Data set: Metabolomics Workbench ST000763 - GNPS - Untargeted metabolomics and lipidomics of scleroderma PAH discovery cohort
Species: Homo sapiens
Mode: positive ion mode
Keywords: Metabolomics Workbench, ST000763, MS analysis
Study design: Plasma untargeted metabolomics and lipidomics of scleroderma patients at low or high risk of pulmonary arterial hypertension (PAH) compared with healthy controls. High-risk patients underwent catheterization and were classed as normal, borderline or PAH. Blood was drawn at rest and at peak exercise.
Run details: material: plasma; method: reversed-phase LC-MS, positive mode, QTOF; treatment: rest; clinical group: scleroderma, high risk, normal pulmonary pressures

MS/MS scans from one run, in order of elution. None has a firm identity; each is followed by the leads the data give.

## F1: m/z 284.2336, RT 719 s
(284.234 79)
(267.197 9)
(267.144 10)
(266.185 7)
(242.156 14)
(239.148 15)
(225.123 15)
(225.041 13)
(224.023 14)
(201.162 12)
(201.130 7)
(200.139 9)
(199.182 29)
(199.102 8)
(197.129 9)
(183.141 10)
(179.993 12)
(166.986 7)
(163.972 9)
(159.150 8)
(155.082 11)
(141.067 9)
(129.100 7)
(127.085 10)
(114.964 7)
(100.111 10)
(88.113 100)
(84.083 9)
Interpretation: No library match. Tentative formulas, best first: C15H30N3O2+ (41% of fragment height). Fragments with one fitting formula: 88.113 C5H14N+.

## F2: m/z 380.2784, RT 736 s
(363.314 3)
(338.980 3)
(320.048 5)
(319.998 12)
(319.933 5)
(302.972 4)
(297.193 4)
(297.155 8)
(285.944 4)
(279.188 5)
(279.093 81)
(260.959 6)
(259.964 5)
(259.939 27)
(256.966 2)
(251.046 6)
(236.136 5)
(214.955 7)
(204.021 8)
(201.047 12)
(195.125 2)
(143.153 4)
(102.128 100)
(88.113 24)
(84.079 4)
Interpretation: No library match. Formula: undetermined. Fragments with one fitting formula: 102.128 C6H16N+, 88.113 C5H14N+.

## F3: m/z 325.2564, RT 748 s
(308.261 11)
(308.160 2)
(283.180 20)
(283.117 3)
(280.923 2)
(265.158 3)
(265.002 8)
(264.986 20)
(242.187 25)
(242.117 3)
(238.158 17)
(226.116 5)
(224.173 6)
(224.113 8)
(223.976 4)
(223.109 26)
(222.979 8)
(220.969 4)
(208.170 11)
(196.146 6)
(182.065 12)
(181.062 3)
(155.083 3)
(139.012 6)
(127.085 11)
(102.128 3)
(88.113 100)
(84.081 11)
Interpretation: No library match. Formula: undetermined. Fragments with one fitting formula: 88.113 C5H14N+, 84.081 C5H10N+.

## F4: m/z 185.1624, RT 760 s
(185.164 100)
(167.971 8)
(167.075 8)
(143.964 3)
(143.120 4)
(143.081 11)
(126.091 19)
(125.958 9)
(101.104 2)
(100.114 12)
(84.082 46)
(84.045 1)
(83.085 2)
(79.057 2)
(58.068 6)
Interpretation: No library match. Formula: undetermined.

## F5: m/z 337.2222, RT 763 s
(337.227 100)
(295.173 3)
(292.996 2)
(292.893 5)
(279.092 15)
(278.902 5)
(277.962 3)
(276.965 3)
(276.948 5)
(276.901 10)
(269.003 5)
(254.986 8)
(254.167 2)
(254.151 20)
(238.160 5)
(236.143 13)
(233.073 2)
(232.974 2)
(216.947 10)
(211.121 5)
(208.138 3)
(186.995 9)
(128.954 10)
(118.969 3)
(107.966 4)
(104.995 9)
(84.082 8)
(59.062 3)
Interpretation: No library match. Formula: undetermined. Fragments with one fitting formula: 84.082 C5H10N+. Often a marker: 84.082 (lysine or pipecolate immonium); isomers are possible.

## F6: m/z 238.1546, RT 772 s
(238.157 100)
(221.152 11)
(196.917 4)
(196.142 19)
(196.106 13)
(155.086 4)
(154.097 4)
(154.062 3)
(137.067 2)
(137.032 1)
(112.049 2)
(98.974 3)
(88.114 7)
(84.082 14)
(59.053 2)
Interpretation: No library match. Formula: undetermined. Fragments with one fitting formula: 84.082 C5H10N+. Often a marker: 84.082 (lysine or pipecolate immonium); isomers are possible.

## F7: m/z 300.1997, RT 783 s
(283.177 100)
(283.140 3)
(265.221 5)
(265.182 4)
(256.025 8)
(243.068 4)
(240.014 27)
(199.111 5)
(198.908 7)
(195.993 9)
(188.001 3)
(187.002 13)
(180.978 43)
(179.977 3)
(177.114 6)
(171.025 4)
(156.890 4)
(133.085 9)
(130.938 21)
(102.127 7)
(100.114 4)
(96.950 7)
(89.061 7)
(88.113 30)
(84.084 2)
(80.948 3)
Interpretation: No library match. Formula: undetermined. Fragments with one fitting formula: 102.127 C6H16N+, 89.061 C4H9O2+, 88.113 C5H14N+.

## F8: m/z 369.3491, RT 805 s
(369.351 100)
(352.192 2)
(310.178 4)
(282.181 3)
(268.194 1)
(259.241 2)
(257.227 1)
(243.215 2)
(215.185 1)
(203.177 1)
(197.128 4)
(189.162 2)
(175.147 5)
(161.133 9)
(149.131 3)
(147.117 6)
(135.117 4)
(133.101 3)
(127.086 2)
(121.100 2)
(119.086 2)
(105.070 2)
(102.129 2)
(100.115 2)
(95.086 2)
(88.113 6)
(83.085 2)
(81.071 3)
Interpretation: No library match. Tentative formulas, best first: C22H45N2O2+ (67% of fragment height). Fragments with one fitting formula: 161.133 C12H17+, 147.117 C11H15+, 135.117 C10H15+, 133.101 C10H13+, 119.086 C9H11+, 105.070 C8H9+, 102.129 C6H16N+, 95.086 C7H11+, 88.113 C5H14N+, 83.085 C6H11+, 81.071 C6H9+.
